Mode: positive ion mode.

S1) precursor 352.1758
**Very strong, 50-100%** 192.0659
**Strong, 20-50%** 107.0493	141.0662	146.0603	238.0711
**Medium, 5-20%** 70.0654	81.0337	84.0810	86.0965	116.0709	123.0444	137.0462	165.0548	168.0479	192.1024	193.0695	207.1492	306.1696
Likely formula C18H25NO6 ([M+H]+, ion C18H26NO6+). Class: Carboxylic acids and derivatives. Estimated probability 0.90. Observed at 2.7 min.
Peaks:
m/z 70.0654 C4H8N+
m/z 81.0337 C5H5O+
m/z 84.0810 C5H10N+
m/z 86.0965 C5H12N+
m/z 107.0493 C7H7O+
m/z 116.0709 C5H10NO2+
m/z 123.0444 C7H7O2+
m/z 146.0603 C9H8NO+
m/z 165.0548 C9H9O3+ loss of C9H17NO3
m/z 192.0659 C10H10NO3+ loss of C8H16O3
m/z 192.1024 C11H14NO2+ loss of C7H12O4
m/z 238.0711 C11H12NO5+ loss of C7H14O
m/z 306.1696 C17H24NO4+ loss of CH2O2

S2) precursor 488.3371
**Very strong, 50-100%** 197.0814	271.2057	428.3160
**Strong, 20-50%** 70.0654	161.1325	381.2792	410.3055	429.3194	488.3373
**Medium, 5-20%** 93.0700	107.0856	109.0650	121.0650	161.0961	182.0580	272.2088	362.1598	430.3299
Likely formula C29H45NO5 ([M+H]+, ion C29H46NO5+). Estimated probability 0.83. Observed at 4.0 min.
Peaks:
m/z 70.0654 C4H8N+
m/z 93.0700 C7H9+
m/z 107.0856 C8H11+
m/z 109.0650 C7H9O+
m/z 121.0650 C8H9O+
m/z 161.0961 C11H13O+
m/z 161.1325 C12H17+
m/z 182.0580 C9H10O4+•
m/z 197.0814 C10H13O4+
m/z 271.2057 C19H27O+
m/z 381.2792 C26H37O2+ loss of C3H9NO3
m/z 410.3055 C27H40NO2+ loss of C2H6O3
m/z 428.3160 C27H42NO3+ loss of C2H4O2
m/z 488.3373 C29H46NO5+ (precursor)

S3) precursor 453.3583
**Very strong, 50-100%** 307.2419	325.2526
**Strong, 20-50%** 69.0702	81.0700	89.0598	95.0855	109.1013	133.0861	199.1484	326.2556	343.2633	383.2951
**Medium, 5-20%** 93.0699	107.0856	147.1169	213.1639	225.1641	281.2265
The ion is C27H49O5+. Class: Steroids and steroid derivatives. Estimated probability 0.94. Observed at 4.4 min.
Peaks:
m/z 69.0702 C5H9+
m/z 81.0700 C6H9+
m/z 93.0699 C7H9+
m/z 95.0855 C7H11+
m/z 107.0856 C8H11+
m/z 109.1013 C8H13+
m/z 147.1169 C11H15+
m/z 199.1484 C15H19+
m/z 213.1639 C16H21+
m/z 225.1641 C17H21+
m/z 383.2951 C26H39O2+ loss of CH10O3

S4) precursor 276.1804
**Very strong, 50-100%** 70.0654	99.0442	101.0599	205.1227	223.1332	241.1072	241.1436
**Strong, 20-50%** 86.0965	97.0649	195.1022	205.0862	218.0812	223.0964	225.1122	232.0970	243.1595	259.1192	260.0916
The ion is C13H26NO5+. A better scan would help confirm this. Estimated probability 0.98. Observed at 2.4 min.
Peaks:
m/z 97.0649 C6H9O+ loss of C7H17NO4
m/z 99.0442 C5H7O2+ loss of C8H19NO3
m/z 101.0599 C5H9O2+ loss of C8H17NO3
m/z 195.1022 C11H15O3+ loss of C2H11NO2
m/z 205.1227 C13H17O2+ loss of H9NO3
m/z 223.1332 C13H19O3+ loss of 2 H2O + NH3
m/z 241.1436 C13H21O4+ loss of H2O + NH3

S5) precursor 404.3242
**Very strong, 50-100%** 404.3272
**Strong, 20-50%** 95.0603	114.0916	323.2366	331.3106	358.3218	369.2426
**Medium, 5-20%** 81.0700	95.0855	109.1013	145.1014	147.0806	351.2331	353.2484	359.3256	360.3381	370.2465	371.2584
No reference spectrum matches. No formula scored well. Small ions: 145.1014 C11H13+, 114.0916 C6H12NO+, 109.1013 C8H13+, 95.0855 C7H11+, 95.0603 C5H7N2+, 81.0700 C6H9+. Observed at 4.6 min.

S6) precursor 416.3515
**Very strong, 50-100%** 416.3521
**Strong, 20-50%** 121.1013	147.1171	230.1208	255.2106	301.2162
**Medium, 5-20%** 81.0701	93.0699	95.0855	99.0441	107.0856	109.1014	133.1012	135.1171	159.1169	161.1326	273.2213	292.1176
Likely Tomatidine, CC1CCC2(NC1)OC1CC3C4CCC5CC(O)CCC5(C)C4CCC3(C)C1C2C (C27H45NO2, [M+H]+). Estimated probability 0.78. Observed at 4.1 min.
Peaks:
m/z 81.0701 C6H9+
m/z 93.0699 C7H9+
m/z 95.0855 C7H11+
m/z 99.0441 C5H7O2+
m/z 107.0856 C8H11+
m/z 109.1014 C8H13+
m/z 121.1013 C9H13+
m/z 133.1012 C10H13+
m/z 135.1171 C10H15+
m/z 147.1171 C11H15+
m/z 159.1169 C12H15+
m/z 161.1326 C12H17+
m/z 255.2106 C19H27+ loss of C8H19NO2
m/z 273.2213 C19H29O+ loss of C8H17NO
m/z 301.2162 C20H29O2+ loss of C7H17N
m/z 416.3521 C27H46NO2+ (precursor)
Ranked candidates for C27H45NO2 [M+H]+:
78% Tomatidine, CC1CCC2(NC1)OC1CC3C4CCC5CC(O)CCC5(C)C4CCC3(C)C1C2C
5% Jurubidine, CC1CCC2(OC1)OC1CC3C4CCC5CC(N)CCC5(C)C4CCC3(C)C1C2C
17% none of these

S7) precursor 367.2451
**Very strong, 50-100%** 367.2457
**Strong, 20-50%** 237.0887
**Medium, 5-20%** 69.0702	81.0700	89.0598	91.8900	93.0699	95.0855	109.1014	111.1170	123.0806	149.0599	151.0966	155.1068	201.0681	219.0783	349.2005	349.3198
The ion is C19H36NaO5+. Another ion of the same compound would help confirm this. Estimated probability 0.92. Observed at 4.5 min.
Peaks:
m/z 69.0702 C5H9+
m/z 81.0700 C6H9+
m/z 93.0699 C7H9+
m/z 95.0855 C7H11+
m/z 109.1014 C8H13+
m/z 111.1170 C8H15+
m/z 123.0806 C8H11O+
m/z 149.0599 C9H9O2+
m/z 151.0966 C6H15O4+
m/z 155.1068 C9H15O2+
m/z 367.2457 C19H36NaO5+ (precursor)

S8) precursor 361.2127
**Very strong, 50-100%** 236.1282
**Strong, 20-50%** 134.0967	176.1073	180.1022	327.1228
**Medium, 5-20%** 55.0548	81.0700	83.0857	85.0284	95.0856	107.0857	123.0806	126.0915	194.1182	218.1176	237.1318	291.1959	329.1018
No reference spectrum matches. Candidate ion formulas, none certain: C20H29N2O4+ (score 0.29, explains 81%). Small ions: 134.0967 C9H12N+, 126.0915 C7H12NO+, 123.0806 C8H11O+, 107.0857 C8H11+, 95.0856 C7H11+, 85.0284 C4H5O2+, 83.0857 C6H11+, 81.0700 C6H9+, 55.0548 C4H7+. Observed at 3.6 min.

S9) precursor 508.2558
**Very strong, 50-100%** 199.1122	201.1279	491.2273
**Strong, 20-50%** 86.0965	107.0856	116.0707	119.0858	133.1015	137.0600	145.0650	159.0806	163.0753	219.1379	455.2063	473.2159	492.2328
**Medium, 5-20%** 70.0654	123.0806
Ion formula probably C26H38NO9+. Estimated probability 0.53. Observed at 2.8 min.
Peaks:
m/z 107.0856 C8H11+
m/z 119.0858 C9H11+
m/z 123.0806 C8H11O+
m/z 133.1015 C10H13+
m/z 137.0600 C8H9O2+
m/z 145.0650 C10H9O+
m/z 159.0806 C11H11O+
m/z 163.0753 C10H11O2+
m/z 199.1122 C14H15O+
m/z 201.1279 C14H17O+
m/z 219.1379 C14H19O2+
m/z 455.2063 C26H31O7+ loss of 2 H2O + NH3
m/z 473.2159 C26H33O8+ loss of H2O + NH3
m/z 491.2273 C26H35O9+ loss of NH3

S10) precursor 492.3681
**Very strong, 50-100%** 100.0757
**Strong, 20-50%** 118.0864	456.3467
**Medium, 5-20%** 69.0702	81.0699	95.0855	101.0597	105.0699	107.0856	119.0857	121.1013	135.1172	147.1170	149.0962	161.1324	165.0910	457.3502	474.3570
[M+H]+ of C29H49NO5; a weak lead is Val-DCA, CC(C)C(NC(=O)CCC(C)C1CCC2C3CCC4CC(O)CCC4(C)C3CC(O)C12C)C(=O)O or something close to it. Class: Steroids and steroid derivatives. Estimated probability 0.69. Observed at 4.5 min.
Peaks:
m/z 69.0702 C5H9+
m/z 81.0699 C6H9+
m/z 95.0855 C7H11+
m/z 100.0757 C5H10NO+
m/z 101.0597 C5H9O2+
m/z 105.0699 C8H9+
m/z 107.0856 C8H11+
m/z 118.0864 C5H12NO2+
m/z 119.0857 C9H11+
m/z 121.1013 C9H13+
m/z 135.1172 C10H15+
m/z 147.1170 C11H15+
m/z 149.0962 C10H13O+
m/z 161.1324 C12H17+
m/z 165.0910 C10H13O2+
m/z 456.3467 C29H46NO3+ loss of 2 H2O
m/z 474.3570 C29H48NO4+ loss of H2O

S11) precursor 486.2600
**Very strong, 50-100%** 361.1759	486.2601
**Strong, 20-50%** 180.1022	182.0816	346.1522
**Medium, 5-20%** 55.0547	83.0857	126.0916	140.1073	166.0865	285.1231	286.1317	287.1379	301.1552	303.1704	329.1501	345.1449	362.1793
Likely formula C26H35N3O6 ([M+H]+, ion C26H36N3O6+). Estimated probability 0.73. Observed at 3.8 min.
Peaks:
m/z 55.0547 C4H7+
m/z 83.0857 C6H11+
m/z 126.0916 C7H12NO+
m/z 140.1073 C8H14NO+
m/z 166.0865 C9H12NO2+
m/z 180.1022 C10H14NO2+
m/z 182.0816 C9H12NO3+
m/z 285.1231 C16H17N2O3+
m/z 286.1317 C16H18N2O3+•
m/z 301.1552 C17H21N2O3+ loss of C9H15NO3
m/z 303.1704 C17H23N2O3+ loss of C9H13NO3
m/z 329.1501 C18H21N2O4+ loss of C8H15NO2
m/z 345.1449 C18H21N2O5+ loss of C8H15NO
m/z 346.1522 C18H22N2O5+•
m/z 361.1759 C19H25N2O5+ loss of C7H11NO
m/z 486.2601 C26H36N3O6+ (precursor)

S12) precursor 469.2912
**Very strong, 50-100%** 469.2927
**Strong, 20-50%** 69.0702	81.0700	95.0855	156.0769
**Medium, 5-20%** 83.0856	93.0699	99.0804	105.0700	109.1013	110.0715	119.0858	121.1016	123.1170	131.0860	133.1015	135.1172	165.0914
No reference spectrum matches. No formula scored well. Small ions: 165.0914 C10H13O2+, 156.0769 C6H10N3O2+, 135.1172 C10H15+, 133.1015 C10H13+, 131.0860 C10H11+, 123.1170 C9H15+, 121.1016 C9H13+, 119.0858 C9H11+, 110.0715 C5H8N3+, 109.1013 C8H13+, 105.0700 C8H9+, 99.0804 C6H11O+, 95.0855 C7H11+, 93.0699 C7H9+, 83.0856 C6H11+, 81.0700 C6H9+, 69.0702 C5H9+. Observed at 4.6 min.

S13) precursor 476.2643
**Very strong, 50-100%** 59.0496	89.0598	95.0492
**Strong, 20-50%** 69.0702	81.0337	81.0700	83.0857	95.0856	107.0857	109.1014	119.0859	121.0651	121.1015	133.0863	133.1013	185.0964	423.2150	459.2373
Ion formula probably C26H38NO7+. Estimated probability 0.81. Observed at 4.0 min.
Peaks:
m/z 59.0496 C3H7O+
m/z 69.0702 C5H9+
m/z 81.0337 C5H5O+
m/z 81.0700 C6H9+
m/z 83.0857 C6H11+
m/z 95.0492 C6H7O+
m/z 95.0856 C7H11+
m/z 107.0857 C8H11+
m/z 109.1014 C8H13+
m/z 119.0859 C9H11+
m/z 121.0651 C8H9O+
m/z 121.1015 C9H13+
m/z 133.1013 C10H13+
m/z 185.0964 C13H13O+
m/z 459.2373 C26H35O7+ loss of NH3

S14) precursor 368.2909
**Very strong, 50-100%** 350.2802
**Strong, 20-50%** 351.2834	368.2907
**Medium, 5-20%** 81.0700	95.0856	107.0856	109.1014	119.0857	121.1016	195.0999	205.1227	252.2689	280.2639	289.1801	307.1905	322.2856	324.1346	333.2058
Likely formula C20H37N3O3 ([M+H]+, ion C20H38N3O3+). Estimated probability 0.82. Observed at 4.4 min.
Peaks:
m/z 81.0700 C6H9+
m/z 95.0856 C7H11+
m/z 107.0856 C8H11+
m/z 109.1014 C8H13+
m/z 119.0857 C9H11+
m/z 121.1016 C9H13+
m/z 252.2689 C17H34N+ loss of C3H4N2O3
m/z 280.2639 C18H34NO+ loss of C2H4N2O2
m/z 322.2856 C19H36N3O+ loss of CH2O2
m/z 350.2802 C20H36N3O2+ loss of H2O
m/z 368.2907 C20H38N3O3+ (precursor)
Ranked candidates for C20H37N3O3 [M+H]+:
26% C=C(CCCO)C1CCC(C)(O)C2CCC(O)(CCNC(=N)NC)C2C1
74% none of these

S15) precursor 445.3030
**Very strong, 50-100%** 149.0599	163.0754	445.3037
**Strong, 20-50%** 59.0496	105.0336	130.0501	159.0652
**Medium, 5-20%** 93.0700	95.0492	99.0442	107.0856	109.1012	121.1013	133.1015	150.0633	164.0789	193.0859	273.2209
Likely formula C24H42N2O4 ([M+Na]+, ion C24H42N2NaO4+). Another ion of the same compound would help confirm this. Estimated probability 0.82. Observed at 4.2 min.
Peaks:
m/z 59.0496 C3H7O+
m/z 93.0700 C7H9+
m/z 95.0492 C6H7O+
m/z 99.0442 C5H7O2+
m/z 105.0336 C7H5O+
m/z 107.0856 C8H11+
m/z 109.1012 C8H13+
m/z 121.1013 C9H13+
m/z 130.0501 C5H8NO3+
m/z 133.1015 C10H13+
m/z 149.0599 C9H9O2+
m/z 159.0652 C7H11O4+
m/z 163.0754 C10H11O2+
m/z 193.0859 C11H13O3+
m/z 273.2209 C19H29O+ loss of C5H13N2NaO3
m/z 445.3037 C24H42N2NaO4+ (precursor)

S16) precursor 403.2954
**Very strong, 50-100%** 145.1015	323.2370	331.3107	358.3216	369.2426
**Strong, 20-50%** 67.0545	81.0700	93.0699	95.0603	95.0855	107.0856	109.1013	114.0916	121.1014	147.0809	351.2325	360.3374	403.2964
Ion formula probably C24H39N2O3+. Another ion of the same compound would help confirm this. Estimated probability 0.78. Observed at 4.6 min.
Peaks:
m/z 67.0545 C5H7+
m/z 81.0700 C6H9+
m/z 93.0699 C7H9+
m/z 95.0603 C5H7N2+
m/z 95.0855 C7H11+
m/z 107.0856 C8H11+
m/z 109.1013 C8H13+
m/z 114.0916 C6H12NO+
m/z 121.1014 C9H13+
m/z 145.1015 C11H13+
m/z 147.0809 C10H11O+
m/z 323.2370 C23H31O+ loss of CH8N2O2
m/z 331.3107 C22H39N2+ loss of C2O3
m/z 403.2964 C24H39N2O3+ (precursor)

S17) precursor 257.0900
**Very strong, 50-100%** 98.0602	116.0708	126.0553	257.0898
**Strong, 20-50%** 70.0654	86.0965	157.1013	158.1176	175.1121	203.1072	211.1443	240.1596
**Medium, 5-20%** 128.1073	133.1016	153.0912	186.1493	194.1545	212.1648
The ion is C12H14N2NaO3+. Another ion of the same compound would help confirm this. Observed at 2.8 min.

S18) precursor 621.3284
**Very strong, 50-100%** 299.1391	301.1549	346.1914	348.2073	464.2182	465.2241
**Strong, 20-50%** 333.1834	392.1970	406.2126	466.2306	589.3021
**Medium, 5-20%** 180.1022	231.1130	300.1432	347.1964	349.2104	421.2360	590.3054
Likely formula C34H44N4O7 ([M+H]+, ion C34H45N4O7+). Estimated probability 0.75. Observed at 4.0 min.
Peaks:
m/z 180.1022 C10H14NO2+
m/z 231.1130 C13H15N2O2+
m/z 299.1391 C17H19N2O3+
m/z 301.1549 C17H21N2O3+
m/z 333.1834 C21H23N3O+•
m/z 346.1914 C22H24N3O+
m/z 348.2073 C22H26N3O+
m/z 392.1970 C23H26N3O3+
m/z 406.2126 C24H28N3O3+
m/z 421.2360 C25H31N3O3+•
m/z 464.2182 C26H30N3O5+ loss of C8H15NO2
m/z 589.3021 C33H41N4O6+ loss of CH4O

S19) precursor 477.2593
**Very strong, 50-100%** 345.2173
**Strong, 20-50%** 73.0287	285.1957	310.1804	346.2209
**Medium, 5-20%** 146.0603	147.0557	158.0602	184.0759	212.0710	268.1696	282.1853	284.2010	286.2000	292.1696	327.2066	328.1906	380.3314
Likely formula C25H36N2O7 ([M+H]+, ion C25H37N2O7+). Estimated probability 0.85. Observed at 3.7 min.
Peaks:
m/z 73.0287 C3H5O2+
m/z 146.0603 C9H8NO+
m/z 147.0557 C8H7N2O+
m/z 158.0602 C10H8NO+
m/z 184.0759 C12H10NO+
m/z 212.0710 C13H10NO2+
m/z 268.1696 C18H22NO+
m/z 282.1853 C19H24NO+ loss of C6H13NO6
m/z 284.2010 C19H26NO+ loss of C6H11NO6
m/z 285.1957 C18H25N2O+ loss of C7H12O6
m/z 310.1804 C20H24NO2+ loss of C5H13NO5
m/z 327.2066 C20H27N2O2+ loss of C5H10O5
m/z 328.1906 C20H26NO3+ loss of C5H11NO4
m/z 345.2173 C20H29N2O3+ loss of C5H8O4

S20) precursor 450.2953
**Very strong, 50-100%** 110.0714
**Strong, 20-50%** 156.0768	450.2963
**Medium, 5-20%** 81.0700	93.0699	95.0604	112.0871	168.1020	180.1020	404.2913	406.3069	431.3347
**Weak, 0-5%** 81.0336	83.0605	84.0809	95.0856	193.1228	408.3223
Ion formula probably C24H40N3O5+. Estimated probability 0.58. Observed at 3.5 min.
Peaks:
m/z 81.0336 C5H5O+
m/z 81.0700 C6H9+
m/z 83.0605 C4H7N2+
m/z 93.0699 C7H9+
m/z 95.0604 C5H7N2+
m/z 95.0856 C7H11+
m/z 110.0714 C5H8N3+
m/z 112.0871 C5H10N3+
m/z 156.0768 C6H10N3O2+
m/z 168.1020 C9H14NO2+
m/z 180.1020 C10H14NO2+
m/z 193.1228 C12H17O2+
m/z 404.2913 C23H38N3O3+ loss of CH2O2
m/z 406.3069 C23H40N3O3+ loss of CO2
m/z 450.2963 C24H40N3O5+ (precursor)

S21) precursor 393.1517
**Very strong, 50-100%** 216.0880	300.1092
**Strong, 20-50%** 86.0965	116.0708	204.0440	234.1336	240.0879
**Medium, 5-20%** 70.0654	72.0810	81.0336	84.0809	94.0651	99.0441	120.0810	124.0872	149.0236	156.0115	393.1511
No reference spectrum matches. Candidate ion formulas, none certain: C16H21N6O6+ (score 0.32, explains 89%). Small ions: 124.0872 C6H10N3+, 120.0810 C8H10N+, 116.0708 C5H10NO2+, 99.0441 C5H7O2+, 94.0651 C6H8N+, 86.0965 C5H12N+, 84.0809 C5H10N+, 81.0336 C5H5O+, 72.0810 C4H10N+, 70.0654 C4H8N+. Observed at 2.4 min.

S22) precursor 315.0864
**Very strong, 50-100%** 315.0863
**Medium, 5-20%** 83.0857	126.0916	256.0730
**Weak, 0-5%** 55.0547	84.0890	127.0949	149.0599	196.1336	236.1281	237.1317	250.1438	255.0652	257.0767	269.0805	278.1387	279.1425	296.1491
Ion formula probably C17H15O6+. Another ion of the same compound would help confirm this. Observed at 3.1 min.

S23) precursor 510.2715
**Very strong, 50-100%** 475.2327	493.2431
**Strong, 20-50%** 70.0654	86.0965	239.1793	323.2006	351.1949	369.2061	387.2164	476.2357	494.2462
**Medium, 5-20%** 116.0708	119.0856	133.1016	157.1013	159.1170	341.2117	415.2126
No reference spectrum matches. Candidate ion formulas, none certain: C26H40NO9+ (score 0.25, explains 85%). Small ions: 159.1170 C12H15+, 157.1013 C12H13+, 133.1016 C10H13+, 119.0856 C9H11+, 116.0708 C5H10NO2+, 86.0965 C5H12N+, 70.0654 C4H8N+. Observed at 2.7 min.

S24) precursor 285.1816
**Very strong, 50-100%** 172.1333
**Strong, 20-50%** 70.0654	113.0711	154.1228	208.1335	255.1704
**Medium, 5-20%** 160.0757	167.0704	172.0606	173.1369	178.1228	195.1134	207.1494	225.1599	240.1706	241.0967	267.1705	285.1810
Ion formula probably C14H25N2O4+. Estimated probability 0.57. Observed at 2.6 min.
Peaks:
m/z 70.0654 C4H8N+
m/z 113.0711 C5H9N2O+ loss of C9H16O3
m/z 154.1228 C9H16NO+ loss of C5H9NO3
m/z 167.0704 C9H11O3+ loss of C5H14N2O
m/z 172.0606 C7H10NO4+ loss of C7H15N
m/z 172.1333 C9H18NO2+ loss of C5H7NO2
m/z 178.1228 C11H16NO+ loss of C3H9NO3
m/z 195.1134 C10H15N2O2+ loss of C4H10O2
m/z 207.1494 C12H19N2O+ loss of C2H6O3
m/z 208.1335 C12H18NO2+ loss of C2H7NO2
m/z 225.1599 C12H21N2O2+ loss of C2H4O2
m/z 255.1704 C13H23N2O3+ loss of CH2O
m/z 267.1705 C14H23N2O3+ loss of H2O
m/z 285.1810 C14H25N2O4+ (precursor)

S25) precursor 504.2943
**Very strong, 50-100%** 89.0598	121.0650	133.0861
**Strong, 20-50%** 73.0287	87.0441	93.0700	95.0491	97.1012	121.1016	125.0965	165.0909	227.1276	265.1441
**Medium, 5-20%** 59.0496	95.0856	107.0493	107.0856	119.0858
Likely formula C28H38O7 ([M+NH4]+, ion C28H42NO7+). A better scan would help confirm this. Estimated probability 0.87. Observed at 4.0 min.
Peaks:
m/z 59.0496 C3H7O+
m/z 73.0287 C3H5O2+
m/z 87.0441 C4H7O2+
m/z 93.0700 C7H9+
m/z 95.0491 C6H7O+
m/z 95.0856 C7H11+
m/z 97.1012 C7H13+
m/z 107.0493 C7H7O+
m/z 107.0856 C8H11+
m/z 119.0858 C9H11+
m/z 121.0650 C8H9O+
m/z 121.1016 C9H13+
m/z 125.0965 C8H13O+
m/z 165.0909 C10H13O2+
m/z 227.1276 C12H19O4+
m/z 265.1441 C15H21O4+

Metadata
Organism: Homo sapiens
Instrument: Q Exactive
Study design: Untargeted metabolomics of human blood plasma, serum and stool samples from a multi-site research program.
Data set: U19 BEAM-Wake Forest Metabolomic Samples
